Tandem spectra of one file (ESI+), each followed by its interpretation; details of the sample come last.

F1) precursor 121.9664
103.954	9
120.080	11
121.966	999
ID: Reads as inorganic or metal-containing ion. A better scan would help confirm this. Elutes at 14.6 min.

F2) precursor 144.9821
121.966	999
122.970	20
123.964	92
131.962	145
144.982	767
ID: Reads as inorganic or metal-containing ion. Elutes at 14.6 min.

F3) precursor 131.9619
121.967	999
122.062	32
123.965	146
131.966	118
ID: Reads as inorganic or metal-containing ion. A better scan would help confirm this. Elutes at 14.6 min.

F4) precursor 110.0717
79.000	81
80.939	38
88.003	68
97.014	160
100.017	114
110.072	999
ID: C5H8N3+; most likely C5H7N3 as [M+H]+. No structure assigned. Elutes at 14.6 min.

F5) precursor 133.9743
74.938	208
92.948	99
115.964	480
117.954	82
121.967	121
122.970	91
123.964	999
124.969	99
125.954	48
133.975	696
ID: Reads as inorganic or metal-containing ion. Elutes at 14.7 min.

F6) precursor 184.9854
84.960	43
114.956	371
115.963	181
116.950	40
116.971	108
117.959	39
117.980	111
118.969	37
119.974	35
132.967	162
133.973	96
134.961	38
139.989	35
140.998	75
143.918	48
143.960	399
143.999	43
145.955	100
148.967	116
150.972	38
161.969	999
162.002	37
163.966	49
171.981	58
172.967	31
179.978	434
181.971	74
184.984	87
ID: Reads as inorganic or metal-containing ion. Elutes at 14.7 min.

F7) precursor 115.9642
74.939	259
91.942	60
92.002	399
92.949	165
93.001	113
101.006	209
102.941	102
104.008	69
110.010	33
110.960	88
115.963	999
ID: Reads as inorganic or metal-containing ion. A better scan would help confirm this. Elutes at 14.7 min.

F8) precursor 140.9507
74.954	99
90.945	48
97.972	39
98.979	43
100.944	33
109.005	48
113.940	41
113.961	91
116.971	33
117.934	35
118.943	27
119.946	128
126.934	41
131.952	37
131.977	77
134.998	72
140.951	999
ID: Reads as inorganic or metal-containing ion. A better scan would help confirm this. Elutes at 14.7 min.

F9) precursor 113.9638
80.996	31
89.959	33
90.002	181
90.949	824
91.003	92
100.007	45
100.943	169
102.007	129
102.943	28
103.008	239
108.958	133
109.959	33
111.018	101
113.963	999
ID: Reads as inorganic or metal-containing ion. Elutes at 14.7 min.

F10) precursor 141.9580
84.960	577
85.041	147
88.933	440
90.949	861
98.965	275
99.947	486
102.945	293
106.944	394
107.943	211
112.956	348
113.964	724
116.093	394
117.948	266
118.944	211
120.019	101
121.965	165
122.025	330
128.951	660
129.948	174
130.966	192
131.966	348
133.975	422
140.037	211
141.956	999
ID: Reads as inorganic or metal-containing ion. A better scan would help confirm this. Elutes at 14.8 min.

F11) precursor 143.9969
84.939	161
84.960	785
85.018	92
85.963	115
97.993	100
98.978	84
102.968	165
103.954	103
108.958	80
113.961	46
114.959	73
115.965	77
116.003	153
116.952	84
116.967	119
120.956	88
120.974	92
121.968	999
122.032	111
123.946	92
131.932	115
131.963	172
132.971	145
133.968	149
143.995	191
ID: Reads as inorganic or metal-containing ion. Elutes at 14.8 min.

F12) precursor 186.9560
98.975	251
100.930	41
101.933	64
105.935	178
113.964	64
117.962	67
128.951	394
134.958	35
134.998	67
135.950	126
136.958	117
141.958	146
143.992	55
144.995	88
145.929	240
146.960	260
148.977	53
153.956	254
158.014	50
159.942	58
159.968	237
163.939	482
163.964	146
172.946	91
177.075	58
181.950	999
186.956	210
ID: Reads as inorganic or metal-containing ion. Elutes at 14.8 min.

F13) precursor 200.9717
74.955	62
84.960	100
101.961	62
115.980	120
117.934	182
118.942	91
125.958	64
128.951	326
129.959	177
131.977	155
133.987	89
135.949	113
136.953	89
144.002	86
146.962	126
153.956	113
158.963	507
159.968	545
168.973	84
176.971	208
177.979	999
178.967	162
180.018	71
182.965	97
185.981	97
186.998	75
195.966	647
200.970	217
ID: Reads as inorganic or metal-containing ion. Elutes at 14.8 min.

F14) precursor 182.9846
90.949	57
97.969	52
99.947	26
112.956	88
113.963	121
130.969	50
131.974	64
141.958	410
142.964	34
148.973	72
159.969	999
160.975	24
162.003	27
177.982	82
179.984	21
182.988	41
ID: Reads as inorganic or metal-containing ion. Elutes at 14.9 min.

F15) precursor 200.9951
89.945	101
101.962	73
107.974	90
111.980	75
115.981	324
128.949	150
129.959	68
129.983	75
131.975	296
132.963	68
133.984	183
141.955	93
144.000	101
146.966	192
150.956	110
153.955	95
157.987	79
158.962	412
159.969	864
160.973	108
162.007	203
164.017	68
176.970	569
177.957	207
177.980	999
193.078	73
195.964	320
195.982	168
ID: Reads as inorganic or metal-containing ion. Elutes at 14.9 min.

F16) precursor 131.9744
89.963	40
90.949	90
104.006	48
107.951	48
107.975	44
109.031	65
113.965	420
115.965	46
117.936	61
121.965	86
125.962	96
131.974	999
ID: Reads as inorganic or metal-containing ion. Elutes at 14.9 min.

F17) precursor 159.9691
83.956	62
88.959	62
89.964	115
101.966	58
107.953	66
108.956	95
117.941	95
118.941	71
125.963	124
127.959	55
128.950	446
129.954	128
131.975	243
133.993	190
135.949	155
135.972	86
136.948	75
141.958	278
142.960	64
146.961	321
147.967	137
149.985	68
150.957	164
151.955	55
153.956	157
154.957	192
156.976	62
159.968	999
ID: Reads as inorganic or metal-containing ion. Elutes at 14.9 min.

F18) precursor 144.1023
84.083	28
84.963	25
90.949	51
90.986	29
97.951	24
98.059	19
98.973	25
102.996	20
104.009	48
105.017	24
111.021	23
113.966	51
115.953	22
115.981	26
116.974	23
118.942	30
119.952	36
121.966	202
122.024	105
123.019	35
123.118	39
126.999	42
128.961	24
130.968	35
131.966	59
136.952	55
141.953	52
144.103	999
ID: Tentative composition C7H14NO2+. A better scan would help confirm this. Elutes at 15.0 min.

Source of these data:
Sample origin: Citrus sinensis
Mass spectrometer: maXis 4G
Material: leaf
Extract: ethanol (100%)
Dataset: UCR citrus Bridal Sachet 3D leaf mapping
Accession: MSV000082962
